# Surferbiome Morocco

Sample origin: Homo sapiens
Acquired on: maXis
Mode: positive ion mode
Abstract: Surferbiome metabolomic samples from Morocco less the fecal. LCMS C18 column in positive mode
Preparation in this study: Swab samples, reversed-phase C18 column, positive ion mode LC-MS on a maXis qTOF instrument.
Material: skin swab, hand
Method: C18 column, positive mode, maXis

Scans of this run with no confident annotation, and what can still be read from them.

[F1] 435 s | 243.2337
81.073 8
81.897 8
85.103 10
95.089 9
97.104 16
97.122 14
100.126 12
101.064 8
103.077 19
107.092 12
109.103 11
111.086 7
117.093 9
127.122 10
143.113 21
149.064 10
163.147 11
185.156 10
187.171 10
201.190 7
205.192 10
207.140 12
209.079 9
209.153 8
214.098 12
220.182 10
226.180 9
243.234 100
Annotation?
Tentative composition C15H31O2+.

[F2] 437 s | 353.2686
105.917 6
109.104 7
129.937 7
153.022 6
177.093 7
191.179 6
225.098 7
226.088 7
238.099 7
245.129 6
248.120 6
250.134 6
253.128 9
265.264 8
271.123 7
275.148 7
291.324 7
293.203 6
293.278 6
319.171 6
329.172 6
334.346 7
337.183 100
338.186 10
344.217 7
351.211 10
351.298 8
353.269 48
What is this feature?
Tentative composition C19H38NaO4+. Another ion of the same compound would help confirm this. Some main peaks are unassigned, so the spectrum may be mixed.

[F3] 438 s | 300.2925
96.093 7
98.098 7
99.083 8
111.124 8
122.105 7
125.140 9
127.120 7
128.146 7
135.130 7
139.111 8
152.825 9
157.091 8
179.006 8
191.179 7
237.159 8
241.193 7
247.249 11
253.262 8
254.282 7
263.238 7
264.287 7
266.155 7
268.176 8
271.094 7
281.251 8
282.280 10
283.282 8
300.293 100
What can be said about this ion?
Tentative composition C18H38NO2+.

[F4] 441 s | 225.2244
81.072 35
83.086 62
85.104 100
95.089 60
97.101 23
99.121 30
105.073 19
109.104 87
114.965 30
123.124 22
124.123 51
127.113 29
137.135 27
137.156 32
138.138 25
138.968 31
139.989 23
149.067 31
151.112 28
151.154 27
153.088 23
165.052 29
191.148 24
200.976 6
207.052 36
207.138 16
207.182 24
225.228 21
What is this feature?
Ion formula C15H29O+; adduct and structure open. A better scan would help confirm this. Some main peaks are unassigned, so the spectrum may be mixed.

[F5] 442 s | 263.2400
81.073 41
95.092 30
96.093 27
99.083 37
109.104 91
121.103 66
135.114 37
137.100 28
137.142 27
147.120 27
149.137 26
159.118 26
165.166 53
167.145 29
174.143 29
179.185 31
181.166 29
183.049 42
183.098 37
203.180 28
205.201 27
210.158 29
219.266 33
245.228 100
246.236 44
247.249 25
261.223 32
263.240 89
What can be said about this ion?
Tentative composition C18H31O+.

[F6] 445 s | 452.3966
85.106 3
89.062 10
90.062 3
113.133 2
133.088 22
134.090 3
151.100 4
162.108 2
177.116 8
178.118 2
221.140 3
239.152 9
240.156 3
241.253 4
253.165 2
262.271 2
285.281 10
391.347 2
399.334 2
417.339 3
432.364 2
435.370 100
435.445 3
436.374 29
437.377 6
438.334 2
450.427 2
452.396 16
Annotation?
[M+NH4]+ of C24H50O6; a weak lead is CCCCCCCCCCCCCCOCCOCCOCCOCCOCCO or something close to it. Likely class: Organooxygen compounds.
Fragment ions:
- m/z 239.152 C10H23O6+
- m/z 241.253 C16H33O+
- m/z 435.370 C24H51O6+
- m/z 452.396 C24H54NO6+ precursor
Structure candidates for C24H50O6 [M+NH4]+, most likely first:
- CCCCCCCCCCCCCCOCCOCCOCCOCCOCCO, p=0.50
- other, p=0.50

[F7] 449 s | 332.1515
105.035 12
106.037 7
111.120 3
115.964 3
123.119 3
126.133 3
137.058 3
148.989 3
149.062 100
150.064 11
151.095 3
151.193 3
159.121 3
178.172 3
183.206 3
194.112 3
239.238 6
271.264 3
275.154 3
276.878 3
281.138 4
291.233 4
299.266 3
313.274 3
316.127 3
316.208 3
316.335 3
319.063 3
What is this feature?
Tentatively Diethylene glycol dibenzoate, O=C(OCCOCCOC(=O)c1ccccc1)c1ccccc1 (C18H18O5, [M+NH4]+). Likely class: Benzene and substituted derivatives. A better scan would help confirm this.
Fragment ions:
- m/z 105.035 C7H5O+
- m/z 149.062 C9H9O2+
Structure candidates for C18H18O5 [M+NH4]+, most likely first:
- Diethylene glycol dibenzoate, O=C(OCCOCCOC(=O)c1ccccc1)c1ccccc1, p=0.64
- other, p=0.36

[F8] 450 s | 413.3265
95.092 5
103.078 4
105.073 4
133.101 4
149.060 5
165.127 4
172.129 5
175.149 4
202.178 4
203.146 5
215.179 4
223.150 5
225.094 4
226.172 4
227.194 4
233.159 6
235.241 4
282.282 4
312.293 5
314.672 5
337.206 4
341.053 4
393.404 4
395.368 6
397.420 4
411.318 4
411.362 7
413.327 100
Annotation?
Tentative composition C22H46NaO5+. Another ion of the same compound would help confirm this.
